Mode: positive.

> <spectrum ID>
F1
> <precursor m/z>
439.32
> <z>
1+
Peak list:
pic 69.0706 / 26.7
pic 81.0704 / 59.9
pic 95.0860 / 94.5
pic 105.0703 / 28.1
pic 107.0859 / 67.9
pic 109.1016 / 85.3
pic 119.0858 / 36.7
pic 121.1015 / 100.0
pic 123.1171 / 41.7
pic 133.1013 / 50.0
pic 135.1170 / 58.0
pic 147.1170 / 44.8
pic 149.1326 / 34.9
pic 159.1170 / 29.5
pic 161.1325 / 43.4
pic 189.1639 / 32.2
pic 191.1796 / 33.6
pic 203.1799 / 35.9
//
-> Fragments with one fitting formula: 119.0858 C9H11+, 109.1016 C8H13+, 107.0859 C8H11+, 105.0703 C8H9+, 95.0860 C7H11+, 81.0704 C6H9+, 69.0706 C5H9+. No formula scored well. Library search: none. Eluted at 7.3 min.

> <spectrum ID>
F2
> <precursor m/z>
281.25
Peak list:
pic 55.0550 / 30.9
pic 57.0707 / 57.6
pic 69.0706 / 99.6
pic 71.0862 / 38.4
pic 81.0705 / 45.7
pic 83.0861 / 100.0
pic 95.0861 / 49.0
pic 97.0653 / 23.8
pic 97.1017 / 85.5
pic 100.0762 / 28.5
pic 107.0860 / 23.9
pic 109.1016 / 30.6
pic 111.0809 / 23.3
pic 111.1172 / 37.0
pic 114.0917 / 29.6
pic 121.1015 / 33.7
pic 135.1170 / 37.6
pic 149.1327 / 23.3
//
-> Fragments with one fitting formula: 97.1017 C7H13+, 95.0861 C7H11+, 83.0861 C6H11+, 81.0705 C6H9+, 71.0862 C5H11+, 69.0706 C5H9+, 57.0707 C4H9+, 55.0550 C4H7+. No formula scored well. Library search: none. Eluted at 7.3 min.

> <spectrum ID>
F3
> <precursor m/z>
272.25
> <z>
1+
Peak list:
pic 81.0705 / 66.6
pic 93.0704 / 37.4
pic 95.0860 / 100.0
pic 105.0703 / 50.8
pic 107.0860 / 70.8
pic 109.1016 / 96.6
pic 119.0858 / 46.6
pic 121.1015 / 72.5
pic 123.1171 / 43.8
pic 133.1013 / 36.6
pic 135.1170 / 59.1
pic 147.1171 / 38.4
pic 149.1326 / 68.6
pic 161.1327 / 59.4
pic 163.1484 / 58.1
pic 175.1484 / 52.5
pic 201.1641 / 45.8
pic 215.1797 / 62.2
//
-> No formula scored well. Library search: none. Eluted at 7.3 min.

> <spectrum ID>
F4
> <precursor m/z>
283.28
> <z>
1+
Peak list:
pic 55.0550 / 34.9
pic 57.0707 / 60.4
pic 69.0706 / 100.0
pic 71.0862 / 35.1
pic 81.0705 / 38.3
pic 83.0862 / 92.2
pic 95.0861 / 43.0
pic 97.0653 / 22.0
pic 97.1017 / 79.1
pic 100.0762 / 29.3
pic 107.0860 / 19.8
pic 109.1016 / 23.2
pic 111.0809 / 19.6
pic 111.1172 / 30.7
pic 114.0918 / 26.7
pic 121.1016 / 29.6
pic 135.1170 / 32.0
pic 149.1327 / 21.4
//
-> Fragments with one fitting formula: 83.0862 C6H11+, 81.0705 C6H9+, 71.0862 C5H11+, 69.0706 C5H9+, 57.0707 C4H9+, 55.0550 C4H7+. No formula scored well. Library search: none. Eluted at 7.3 min.

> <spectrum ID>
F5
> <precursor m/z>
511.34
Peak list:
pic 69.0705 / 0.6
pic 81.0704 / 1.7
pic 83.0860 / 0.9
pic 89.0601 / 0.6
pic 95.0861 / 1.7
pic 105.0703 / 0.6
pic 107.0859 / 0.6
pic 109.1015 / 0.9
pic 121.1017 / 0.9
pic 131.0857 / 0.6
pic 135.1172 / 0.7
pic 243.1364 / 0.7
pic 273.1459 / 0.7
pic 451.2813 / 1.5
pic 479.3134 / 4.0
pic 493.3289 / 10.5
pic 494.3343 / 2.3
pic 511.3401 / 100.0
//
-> Fragments with one fitting formula: 131.0857 C10H11+, 109.1015 C8H13+, 107.0859 C8H11+, 105.0703 C8H9+, 95.0861 C7H11+, 89.0601 C4H9O2+, 83.0860 C6H11+, 81.0704 C6H9+, 69.0705 C5H9+. No formula scored well. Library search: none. Eluted at 7.3 min.

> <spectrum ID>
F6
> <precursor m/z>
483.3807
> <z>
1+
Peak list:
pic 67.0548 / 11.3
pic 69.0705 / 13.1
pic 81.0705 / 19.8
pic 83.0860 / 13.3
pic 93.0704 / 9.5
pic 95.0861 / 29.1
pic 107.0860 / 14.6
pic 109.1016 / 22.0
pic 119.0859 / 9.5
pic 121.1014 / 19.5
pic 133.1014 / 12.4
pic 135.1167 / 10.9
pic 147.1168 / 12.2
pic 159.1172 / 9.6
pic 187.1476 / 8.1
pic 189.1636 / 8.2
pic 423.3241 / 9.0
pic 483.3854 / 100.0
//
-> Fragments with one fitting formula: 119.0859 C9H11+, 109.1016 C8H13+, 107.0860 C8H11+, 95.0861 C7H11+, 93.0704 C7H9+, 83.0860 C6H11+, 81.0705 C6H9+, 69.0705 C5H9+, 67.0548 C5H7+. No formula scored well. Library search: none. Eluted at 7.3 min.

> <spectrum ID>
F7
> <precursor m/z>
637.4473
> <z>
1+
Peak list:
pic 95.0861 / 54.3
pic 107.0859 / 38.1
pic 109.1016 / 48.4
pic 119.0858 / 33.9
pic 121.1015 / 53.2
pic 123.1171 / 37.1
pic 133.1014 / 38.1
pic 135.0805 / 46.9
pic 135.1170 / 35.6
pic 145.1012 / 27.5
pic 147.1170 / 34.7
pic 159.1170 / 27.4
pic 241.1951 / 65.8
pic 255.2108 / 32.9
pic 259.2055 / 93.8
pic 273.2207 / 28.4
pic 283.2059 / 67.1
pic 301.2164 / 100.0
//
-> Fragments with one fitting formula: 119.0858 C9H11+, 109.1016 C8H13+, 107.0859 C8H11+, 95.0861 C7H11+. No formula scored well. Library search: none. Eluted at 7.3 min.

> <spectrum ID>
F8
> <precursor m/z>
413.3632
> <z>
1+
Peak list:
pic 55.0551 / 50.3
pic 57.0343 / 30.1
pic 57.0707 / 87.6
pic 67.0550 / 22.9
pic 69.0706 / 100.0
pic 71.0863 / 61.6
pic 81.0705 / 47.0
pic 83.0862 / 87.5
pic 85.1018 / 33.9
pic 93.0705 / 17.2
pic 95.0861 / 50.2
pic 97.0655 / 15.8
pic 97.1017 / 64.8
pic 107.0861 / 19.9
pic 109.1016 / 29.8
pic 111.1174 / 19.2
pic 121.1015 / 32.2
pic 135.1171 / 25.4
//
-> Fragments with one fitting formula: 111.1174 C8H15+, 109.1016 C8H13+, 107.0861 C8H11+, 97.1017 C7H13+, 97.0655 C6H9O+, 95.0861 C7H11+, 93.0705 C7H9+, 85.1018 C6H13+, 83.0862 C6H11+, 81.0705 C6H9+, 71.0863 C5H11+, 69.0706 C5H9+, 67.0550 C5H7+, 57.0707 C4H9+, 57.0343 C3H5O+, 55.0551 C4H7+. No formula scored well. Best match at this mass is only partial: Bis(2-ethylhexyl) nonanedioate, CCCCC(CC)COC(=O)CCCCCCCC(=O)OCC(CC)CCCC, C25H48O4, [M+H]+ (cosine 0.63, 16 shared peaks). Eluted at 7.3 min.

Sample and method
Organism or sample type: Euphorbiaceae
MS platform: Q-Exactive Plus
Preparation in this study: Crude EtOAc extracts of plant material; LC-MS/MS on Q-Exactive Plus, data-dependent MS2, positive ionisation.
Extract: ethyl acetate
Setting: New Caledonia
Method: Q-Exactive Plus, ddMS2, positive mode
Material: plant crude extract
Study: New Caledonian Euphorbiaceae part2
